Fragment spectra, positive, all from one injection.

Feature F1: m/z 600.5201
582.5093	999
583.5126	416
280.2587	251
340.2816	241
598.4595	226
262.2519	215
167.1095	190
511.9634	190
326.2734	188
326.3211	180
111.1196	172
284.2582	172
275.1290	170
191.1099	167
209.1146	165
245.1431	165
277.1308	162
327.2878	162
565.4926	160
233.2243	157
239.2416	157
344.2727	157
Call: Tentative composition C35H70NO6+. Some main peaks are unassigned, so the spectrum may be mixed. Retention 8.4 min.

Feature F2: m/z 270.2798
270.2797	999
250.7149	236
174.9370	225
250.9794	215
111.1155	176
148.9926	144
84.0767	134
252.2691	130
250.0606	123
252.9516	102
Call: Tentative composition C17H36NO+. This scan alone may not settle the call. Retention 8.5 min.

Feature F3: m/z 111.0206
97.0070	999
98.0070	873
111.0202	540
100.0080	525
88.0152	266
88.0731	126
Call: Tentative composition C2H8O3P+. Some main peaks are unassigned, so the spectrum may be mixed. Retention 8.6 min.

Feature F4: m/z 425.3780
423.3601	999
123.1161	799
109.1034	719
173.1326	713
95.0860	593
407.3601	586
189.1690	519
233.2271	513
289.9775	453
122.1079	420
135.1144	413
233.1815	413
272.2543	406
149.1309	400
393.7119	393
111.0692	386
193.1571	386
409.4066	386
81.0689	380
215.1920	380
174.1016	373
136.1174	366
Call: Tentative composition C30H49O+. Some main peaks are unassigned, so the spectrum may be mixed. Retention 8.7 min.

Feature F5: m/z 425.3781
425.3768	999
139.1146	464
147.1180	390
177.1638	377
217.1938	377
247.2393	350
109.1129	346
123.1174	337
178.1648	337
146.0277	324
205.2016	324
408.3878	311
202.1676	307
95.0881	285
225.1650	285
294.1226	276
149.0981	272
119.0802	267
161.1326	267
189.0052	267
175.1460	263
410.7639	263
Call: Tentative composition C30H49O+. Some main peaks are unassigned, so the spectrum may be mixed. Retention 8.7 min.

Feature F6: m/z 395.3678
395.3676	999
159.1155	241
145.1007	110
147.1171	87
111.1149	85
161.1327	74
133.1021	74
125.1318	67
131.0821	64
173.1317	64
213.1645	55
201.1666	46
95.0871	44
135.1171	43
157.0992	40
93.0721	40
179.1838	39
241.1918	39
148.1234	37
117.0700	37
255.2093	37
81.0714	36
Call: Tentative composition C29H47+. Retention 8.8 min.
Candidates, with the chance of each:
CC=C(CCC(C)C1CCC2C3CC=C4C=CCCC4(C)C3CCC12C)C(C)C as [M+H]+ 14%
CCC(CCC(C)C1CCC2C3C=CC4=CC=CCC4(C)C3CCC12C)C(C)C as [M+H]+ 10%
CCC(C=CC(C)C1CCC2C3CC=C4C=CCCC4(C)C3CCC12C)C(C)C as [M+H]+ 7%
Ikshusterol, CCC(CCC(C)C1CCC2C3C(O)C=C4CC(O)CCC4(C)C3CCC12C)C(C)C as [M+H-2H2O]+ 7%
Stigmast-4-ene-3,6-diol, CCC(CCC(C)C1CCC2C3CC(O)C4=CC(O)CCC4(C)C3CCC12C)C(C)C as [M+H-2H2O]+ 4%
other 58%
Peak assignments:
117.0700: C9H9+
125.1318: C9H17+
133.1021: C10H13+
135.1171: C10H15+
145.1007: C11H13+
147.1171: C11H15+
159.1155: C12H15+
161.1327: C12H17+
173.1317: C13H17+
213.1645: C16H21+
255.2093: C19H27+
395.3676: precursor

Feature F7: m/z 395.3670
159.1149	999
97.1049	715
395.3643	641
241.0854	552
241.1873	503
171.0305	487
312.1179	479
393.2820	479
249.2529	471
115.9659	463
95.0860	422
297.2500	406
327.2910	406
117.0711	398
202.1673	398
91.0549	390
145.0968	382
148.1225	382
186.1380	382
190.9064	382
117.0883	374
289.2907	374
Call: Tentative composition C29H47+. This scan alone may not settle the call. Some main peaks are unassigned, so the spectrum may be mixed. Retention 8.8 min.

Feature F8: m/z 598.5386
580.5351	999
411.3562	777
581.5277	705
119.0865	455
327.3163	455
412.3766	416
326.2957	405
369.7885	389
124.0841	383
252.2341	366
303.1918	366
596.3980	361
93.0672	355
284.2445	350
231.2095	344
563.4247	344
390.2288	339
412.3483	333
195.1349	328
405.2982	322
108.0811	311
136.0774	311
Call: Tentative composition C36H72NO5+. Some main peaks are unassigned, so the spectrum may be mixed. Retention 8.8 min.

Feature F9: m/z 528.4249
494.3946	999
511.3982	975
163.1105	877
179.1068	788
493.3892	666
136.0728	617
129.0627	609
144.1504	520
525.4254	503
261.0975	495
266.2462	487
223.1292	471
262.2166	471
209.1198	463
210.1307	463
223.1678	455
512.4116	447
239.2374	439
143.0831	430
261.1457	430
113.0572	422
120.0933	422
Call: Tentative composition C30H58NO6+. Retention 8.9 min.

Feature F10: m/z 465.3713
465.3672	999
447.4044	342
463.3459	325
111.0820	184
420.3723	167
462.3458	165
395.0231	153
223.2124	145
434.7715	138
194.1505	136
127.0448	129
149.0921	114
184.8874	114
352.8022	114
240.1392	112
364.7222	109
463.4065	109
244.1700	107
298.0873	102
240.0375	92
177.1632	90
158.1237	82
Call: Tentative composition C30H50NaO2+. Another ion of the same compound would help confirm this. Some main peaks are unassigned, so the spectrum may be mixed. Retention 8.9 min.

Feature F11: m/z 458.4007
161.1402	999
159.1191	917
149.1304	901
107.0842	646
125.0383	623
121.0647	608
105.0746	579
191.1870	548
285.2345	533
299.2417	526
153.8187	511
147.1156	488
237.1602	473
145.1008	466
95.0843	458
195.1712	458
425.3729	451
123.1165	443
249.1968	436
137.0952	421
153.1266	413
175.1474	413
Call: Tentative composition C30H52NO2+. Some main peaks are unassigned, so the spectrum may be mixed. Retention 9.0 min.

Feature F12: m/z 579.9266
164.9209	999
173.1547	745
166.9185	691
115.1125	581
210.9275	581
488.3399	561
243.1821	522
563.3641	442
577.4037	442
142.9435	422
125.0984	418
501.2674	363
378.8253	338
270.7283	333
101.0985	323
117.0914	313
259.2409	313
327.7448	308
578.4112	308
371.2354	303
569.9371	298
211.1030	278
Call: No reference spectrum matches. No confident formula. Small ions: 173.1547 C10H21O2+, 115.1125 C7H15O+. Retention 9.0 min.

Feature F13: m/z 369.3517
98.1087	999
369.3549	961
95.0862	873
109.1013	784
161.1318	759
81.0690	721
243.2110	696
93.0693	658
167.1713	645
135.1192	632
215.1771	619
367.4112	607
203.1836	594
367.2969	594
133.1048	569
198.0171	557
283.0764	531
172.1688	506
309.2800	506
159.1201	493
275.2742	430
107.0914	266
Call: Tentative composition C27H45+. Retention 9.0 min.

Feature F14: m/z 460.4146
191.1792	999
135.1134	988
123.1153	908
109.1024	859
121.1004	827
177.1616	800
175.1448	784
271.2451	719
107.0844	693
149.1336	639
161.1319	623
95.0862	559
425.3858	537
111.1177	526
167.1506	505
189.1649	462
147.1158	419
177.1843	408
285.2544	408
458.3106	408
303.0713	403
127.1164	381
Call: Composition C30H54NO2+; not identified further. Retention 9.0 min.

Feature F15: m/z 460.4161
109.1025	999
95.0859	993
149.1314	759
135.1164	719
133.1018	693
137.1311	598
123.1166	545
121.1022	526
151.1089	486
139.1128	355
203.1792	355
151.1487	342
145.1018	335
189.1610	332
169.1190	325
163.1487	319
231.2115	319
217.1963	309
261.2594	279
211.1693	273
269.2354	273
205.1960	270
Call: Tentative composition C30H54NO2+. Retention 9.1 min.
Peak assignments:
95.0859: C7H11+
121.1022: C9H13+
123.1166: C9H15+
133.1018: C10H13+
135.1164: C10H15+
137.1311: C10H17+
139.1128: C9H15O+
145.1018: C11H13+
149.1314: C11H17+
151.1487: C11H19+
163.1487: C12H19+
203.1792: C15H23+
205.1960: C15H25+
211.1693: C13H23O2+
217.1963: C16H25+
231.2115: C17H27+
261.2594: C19H33+

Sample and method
Study organism: Homo sapiens
MS platform: maXis
Preparation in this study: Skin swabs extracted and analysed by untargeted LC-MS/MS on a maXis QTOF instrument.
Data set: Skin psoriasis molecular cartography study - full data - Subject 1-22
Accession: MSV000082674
